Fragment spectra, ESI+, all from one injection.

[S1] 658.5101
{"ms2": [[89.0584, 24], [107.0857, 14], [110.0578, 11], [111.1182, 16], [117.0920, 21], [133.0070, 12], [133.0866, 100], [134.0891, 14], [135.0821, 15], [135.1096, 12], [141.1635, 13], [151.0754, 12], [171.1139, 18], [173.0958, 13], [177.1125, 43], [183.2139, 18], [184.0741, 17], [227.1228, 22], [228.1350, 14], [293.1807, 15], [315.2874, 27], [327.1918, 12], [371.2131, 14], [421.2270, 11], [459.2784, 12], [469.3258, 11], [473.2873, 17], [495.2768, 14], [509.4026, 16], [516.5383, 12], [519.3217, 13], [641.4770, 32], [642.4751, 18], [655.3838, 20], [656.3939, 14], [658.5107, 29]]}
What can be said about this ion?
Tentative composition C33H72NO11+. This scan alone may not settle the call. tR 393 s.

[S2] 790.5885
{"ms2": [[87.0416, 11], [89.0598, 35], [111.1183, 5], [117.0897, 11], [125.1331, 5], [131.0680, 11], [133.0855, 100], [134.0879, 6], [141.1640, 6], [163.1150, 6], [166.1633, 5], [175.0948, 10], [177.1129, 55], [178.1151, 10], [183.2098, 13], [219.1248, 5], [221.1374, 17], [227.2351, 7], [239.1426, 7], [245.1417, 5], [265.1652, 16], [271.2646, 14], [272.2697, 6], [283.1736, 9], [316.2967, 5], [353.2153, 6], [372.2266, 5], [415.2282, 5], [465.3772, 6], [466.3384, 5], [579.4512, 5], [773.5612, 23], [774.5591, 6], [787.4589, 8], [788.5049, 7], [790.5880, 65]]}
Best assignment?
Tentative composition C39H84NO14+. tR 396 s.
Structure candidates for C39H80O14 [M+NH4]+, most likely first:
- CCCCCCCCCCCCCOCCOCCOCCOCCOCCOCCOCCOCCOCCOCCOCCOCCOCCO (0.21)
- CC(C)CCCCCCCCCCOCCOCCOCCOCCOCCOCCOCCOCCOCCOCCOCCOCCOCCO (0.04)
- none of these (0.75)

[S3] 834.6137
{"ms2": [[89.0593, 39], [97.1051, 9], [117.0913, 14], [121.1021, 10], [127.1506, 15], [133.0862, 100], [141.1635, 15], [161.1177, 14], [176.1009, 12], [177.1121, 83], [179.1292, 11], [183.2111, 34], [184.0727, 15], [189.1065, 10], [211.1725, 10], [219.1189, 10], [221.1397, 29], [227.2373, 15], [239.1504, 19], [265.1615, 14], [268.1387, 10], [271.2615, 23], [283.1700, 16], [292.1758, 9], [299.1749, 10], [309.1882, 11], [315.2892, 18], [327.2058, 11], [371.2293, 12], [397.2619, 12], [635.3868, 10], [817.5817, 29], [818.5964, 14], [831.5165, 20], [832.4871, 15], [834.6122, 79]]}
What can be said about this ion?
C41H88NO15+; most likely C41H84O15 as [M+NH4]+. No structure assigned. tR 396 s.
Structure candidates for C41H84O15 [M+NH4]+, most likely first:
- CCCCCCCCCCCCCOCCOCCOCCOCCOCCOCCOCCOCCOCCOCCOCCOCCOCCOCCO (0.43)
- none of these (0.57)

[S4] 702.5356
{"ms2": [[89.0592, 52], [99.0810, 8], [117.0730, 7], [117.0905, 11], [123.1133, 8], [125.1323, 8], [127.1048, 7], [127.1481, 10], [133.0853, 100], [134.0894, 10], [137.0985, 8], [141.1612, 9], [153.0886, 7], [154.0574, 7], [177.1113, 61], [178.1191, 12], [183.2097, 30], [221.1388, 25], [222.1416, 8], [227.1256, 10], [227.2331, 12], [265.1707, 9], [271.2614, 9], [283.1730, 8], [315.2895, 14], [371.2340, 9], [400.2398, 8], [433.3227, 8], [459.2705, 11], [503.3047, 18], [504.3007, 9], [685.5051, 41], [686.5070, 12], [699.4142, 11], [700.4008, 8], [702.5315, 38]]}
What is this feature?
Tentatively CCCCCCCCCCCCCOCCOCCOCCOCCOCCOCCOCCOCCOCCOCCOCCO or a related isomer (C35H72O12, [M+NH4]+). Likely class: Organooxygen compounds. tR 399 s.
Structure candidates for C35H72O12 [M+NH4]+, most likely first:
- CCCCCCCCCCCCCOCCOCCOCCOCCOCCOCCOCCOCCOCCOCCOCCO (0.41)
- CC(C)CCCCCCCCCCOCCOCCOCCOCCOCCOCCOCCOCCOCCOCCOCCO (0.07)
- none of these (0.52)

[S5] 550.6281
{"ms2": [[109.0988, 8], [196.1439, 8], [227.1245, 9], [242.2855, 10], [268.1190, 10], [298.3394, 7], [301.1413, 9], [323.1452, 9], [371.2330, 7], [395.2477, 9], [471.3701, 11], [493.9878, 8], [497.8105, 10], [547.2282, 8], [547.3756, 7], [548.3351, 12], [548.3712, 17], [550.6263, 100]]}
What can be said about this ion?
Tentative composition C38H80N+. tR 425 s.

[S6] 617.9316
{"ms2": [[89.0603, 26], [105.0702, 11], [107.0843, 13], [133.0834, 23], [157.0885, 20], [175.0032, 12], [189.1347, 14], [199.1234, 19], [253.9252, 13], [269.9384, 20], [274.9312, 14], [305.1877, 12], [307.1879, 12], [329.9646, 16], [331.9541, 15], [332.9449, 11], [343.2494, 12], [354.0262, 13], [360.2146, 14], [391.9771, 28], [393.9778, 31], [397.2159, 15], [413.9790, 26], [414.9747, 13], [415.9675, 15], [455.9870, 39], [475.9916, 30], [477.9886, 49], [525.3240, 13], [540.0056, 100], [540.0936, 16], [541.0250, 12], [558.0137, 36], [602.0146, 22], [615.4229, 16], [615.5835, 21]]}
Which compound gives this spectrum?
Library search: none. No formula scored well. Small ions: 105.0702 C8H9+, 89.0603 C4H9O2+. Possible markers: 89.0603 (polyethylene glycol unit). tR 476 s.

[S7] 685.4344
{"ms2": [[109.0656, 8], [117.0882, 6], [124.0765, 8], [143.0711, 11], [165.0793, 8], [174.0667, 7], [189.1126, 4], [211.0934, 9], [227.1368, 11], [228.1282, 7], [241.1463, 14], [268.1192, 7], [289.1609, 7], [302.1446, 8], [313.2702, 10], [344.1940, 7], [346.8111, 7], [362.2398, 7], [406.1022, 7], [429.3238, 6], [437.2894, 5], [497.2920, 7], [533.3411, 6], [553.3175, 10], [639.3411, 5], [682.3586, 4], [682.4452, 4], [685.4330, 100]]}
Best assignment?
Tentative composition C42H63NaO4P+. This ion alone may not settle the call. tR 499 s.

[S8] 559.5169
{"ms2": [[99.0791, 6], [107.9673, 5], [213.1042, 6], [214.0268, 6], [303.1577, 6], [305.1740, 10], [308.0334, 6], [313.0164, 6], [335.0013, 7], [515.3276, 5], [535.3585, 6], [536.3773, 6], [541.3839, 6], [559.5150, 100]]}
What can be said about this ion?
Ion formula C34H68N2NaO2+; adduct and structure open. This ion alone may not settle the call. tR 515 s.

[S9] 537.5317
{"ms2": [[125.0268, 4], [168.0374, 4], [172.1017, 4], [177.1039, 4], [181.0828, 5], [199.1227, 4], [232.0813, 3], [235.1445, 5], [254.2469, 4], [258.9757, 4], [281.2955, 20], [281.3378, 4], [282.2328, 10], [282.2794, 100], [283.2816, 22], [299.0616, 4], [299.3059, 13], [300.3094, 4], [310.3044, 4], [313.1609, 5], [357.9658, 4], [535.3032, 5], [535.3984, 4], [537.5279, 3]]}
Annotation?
Tentative composition C34H69N2O2+. This scan alone may not settle the call. tR 515 s.
Structure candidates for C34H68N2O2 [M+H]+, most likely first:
- N-[2-(hexadecanoylamino)ethyl]hexadecanamide, CCCCCCCCCCCCCCCC(=O)NCCNC(=O)CCCCCCCCCCCCCCC (0.21)
- none of these (0.79)

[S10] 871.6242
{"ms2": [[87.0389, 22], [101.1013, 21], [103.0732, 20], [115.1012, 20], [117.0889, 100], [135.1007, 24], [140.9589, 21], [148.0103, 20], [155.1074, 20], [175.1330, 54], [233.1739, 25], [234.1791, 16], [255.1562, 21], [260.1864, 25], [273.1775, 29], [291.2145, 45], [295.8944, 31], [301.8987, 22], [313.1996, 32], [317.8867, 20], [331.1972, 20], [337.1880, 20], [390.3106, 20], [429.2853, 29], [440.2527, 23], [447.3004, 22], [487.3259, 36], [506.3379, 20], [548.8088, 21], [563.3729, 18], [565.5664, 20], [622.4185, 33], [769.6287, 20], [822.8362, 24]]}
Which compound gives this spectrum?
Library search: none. No formula scored well. Small ions: 155.1074 C9H15O2+, 135.1007 C6H15O3+. tR 528 s.

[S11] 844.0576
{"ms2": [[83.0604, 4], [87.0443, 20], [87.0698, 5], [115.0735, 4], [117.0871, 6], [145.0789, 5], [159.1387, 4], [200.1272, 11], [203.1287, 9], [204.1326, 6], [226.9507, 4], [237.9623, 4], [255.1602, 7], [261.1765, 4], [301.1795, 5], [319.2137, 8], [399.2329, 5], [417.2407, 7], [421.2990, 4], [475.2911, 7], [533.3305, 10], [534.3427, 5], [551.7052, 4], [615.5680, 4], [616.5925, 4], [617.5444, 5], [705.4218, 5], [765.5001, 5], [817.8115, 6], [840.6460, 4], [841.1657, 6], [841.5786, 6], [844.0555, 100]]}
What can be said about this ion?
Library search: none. No formula scored well. Small ions: 159.1387 C9H19O2+, 87.0443 C4H7O2+, 83.0604 C4H7N2+. tR 537 s.

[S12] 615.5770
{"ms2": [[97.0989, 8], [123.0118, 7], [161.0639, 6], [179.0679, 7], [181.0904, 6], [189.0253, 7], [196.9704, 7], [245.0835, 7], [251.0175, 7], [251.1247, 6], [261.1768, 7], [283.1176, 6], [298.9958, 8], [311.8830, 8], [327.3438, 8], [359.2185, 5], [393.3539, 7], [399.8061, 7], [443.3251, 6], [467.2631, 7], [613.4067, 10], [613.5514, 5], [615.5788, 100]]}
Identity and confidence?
Ion formula C38H76N2NaO2+; adduct and structure open. This ion alone may not settle the call. tR 538 s.

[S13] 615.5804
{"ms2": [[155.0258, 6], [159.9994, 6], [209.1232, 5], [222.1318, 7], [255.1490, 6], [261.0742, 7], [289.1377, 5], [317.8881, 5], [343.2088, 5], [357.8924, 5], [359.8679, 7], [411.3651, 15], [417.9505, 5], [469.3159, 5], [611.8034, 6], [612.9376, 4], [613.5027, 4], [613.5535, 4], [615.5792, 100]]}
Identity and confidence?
Tentative composition C38H76N2NaO2+. This ion alone may not settle the call. tR 542 s.

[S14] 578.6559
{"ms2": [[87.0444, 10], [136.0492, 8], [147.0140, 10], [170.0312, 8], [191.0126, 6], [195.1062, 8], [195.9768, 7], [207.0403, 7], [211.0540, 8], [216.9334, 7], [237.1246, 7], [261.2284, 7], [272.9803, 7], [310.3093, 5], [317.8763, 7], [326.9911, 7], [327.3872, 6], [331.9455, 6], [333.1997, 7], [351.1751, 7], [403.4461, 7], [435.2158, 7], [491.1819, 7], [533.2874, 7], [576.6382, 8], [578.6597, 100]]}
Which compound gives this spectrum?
Tentative composition C40H84N+. This scan alone may not settle the call. tR 560 s.

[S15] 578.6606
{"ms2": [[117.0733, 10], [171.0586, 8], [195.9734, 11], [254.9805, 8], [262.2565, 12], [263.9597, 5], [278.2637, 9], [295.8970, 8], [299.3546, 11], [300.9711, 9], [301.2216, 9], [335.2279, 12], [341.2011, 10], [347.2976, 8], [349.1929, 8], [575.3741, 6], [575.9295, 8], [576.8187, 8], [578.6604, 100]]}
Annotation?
Tentative composition C40H84N+. This scan alone may not settle the call. tR 574 s.

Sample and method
Organism: Homo sapiens
Mass spectrometer: maXis
Run details: treatment: immunosuppressant therapy after organ transplant; time: lab visit; material: face skin swab; method: reverse phase C18, ESI positive, maXis Impact HD; extract: methanol 100%; side: Right; clinical group: transplant recipients, chronic illness
Dataset: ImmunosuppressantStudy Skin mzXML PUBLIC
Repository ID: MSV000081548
